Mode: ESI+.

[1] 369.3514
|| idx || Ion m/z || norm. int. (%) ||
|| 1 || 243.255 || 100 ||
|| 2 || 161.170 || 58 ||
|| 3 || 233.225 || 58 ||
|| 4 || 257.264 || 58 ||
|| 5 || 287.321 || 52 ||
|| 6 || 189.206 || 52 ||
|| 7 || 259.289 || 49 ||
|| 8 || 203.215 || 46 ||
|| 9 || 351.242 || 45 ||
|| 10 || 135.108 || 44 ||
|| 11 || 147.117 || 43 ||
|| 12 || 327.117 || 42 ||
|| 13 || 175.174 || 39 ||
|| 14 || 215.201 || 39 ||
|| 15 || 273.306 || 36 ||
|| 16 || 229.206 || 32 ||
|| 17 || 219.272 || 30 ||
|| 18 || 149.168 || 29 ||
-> The ion is C27H45+. A better scan would help confirm this. Elutes at 1566 s.

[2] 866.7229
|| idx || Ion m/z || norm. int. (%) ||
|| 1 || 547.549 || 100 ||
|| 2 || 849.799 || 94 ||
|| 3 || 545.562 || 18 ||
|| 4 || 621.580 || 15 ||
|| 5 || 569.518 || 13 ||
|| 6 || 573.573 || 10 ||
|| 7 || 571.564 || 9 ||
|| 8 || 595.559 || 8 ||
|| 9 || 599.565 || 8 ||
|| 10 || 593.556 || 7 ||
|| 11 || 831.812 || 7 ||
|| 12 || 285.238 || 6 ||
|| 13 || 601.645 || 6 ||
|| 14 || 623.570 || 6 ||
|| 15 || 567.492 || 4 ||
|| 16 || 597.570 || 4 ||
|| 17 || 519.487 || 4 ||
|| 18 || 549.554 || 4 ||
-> Best ion formula, uncertain: C55H96NO6+. Elutes at 1572 s.

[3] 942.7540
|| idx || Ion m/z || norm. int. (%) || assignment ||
|| 1 || 623.587 || 100 ||  ||
|| 2 || 925.884 || 85 ||  ||
|| 3 || 597.585 || 78 || C41H75NO+• ||
|| 4 || 621.617 || 47 || C41H81O3+ ||
|| 5 || 339.343 || 14 ||  ||
|| 6 || 647.606 || 11 ||  ||
|| 7 || 649.617 || 10 || C45H79NO+• ||
|| 8 || 643.549 || 10 ||  ||
|| 9 || 645.580 || 8 || C42H77O4+ ||
|| 10 || 337.288 || 7 || C25H37+ ||
|| 11 || 599.540 || 7 || C40H71O3+ ||
|| 12 || 907.905 || 7 ||  ||
|| 13 || 311.282 || 6 ||  ||
|| 14 || 925.248 || 6 ||  ||
|| 15 || 595.595 || 6 ||  ||
|| 16 || 625.572 || 5 || C46H73+ ||
|| 17 || 267.218 || 4 ||  ||
|| 18 || 285.259 || 4 ||  ||
-> Best ion formula, uncertain: C61H100NO6+. Elutes at 1574 s.

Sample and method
Species: Homo sapiens
MS platform: LTQ Velos ETD
This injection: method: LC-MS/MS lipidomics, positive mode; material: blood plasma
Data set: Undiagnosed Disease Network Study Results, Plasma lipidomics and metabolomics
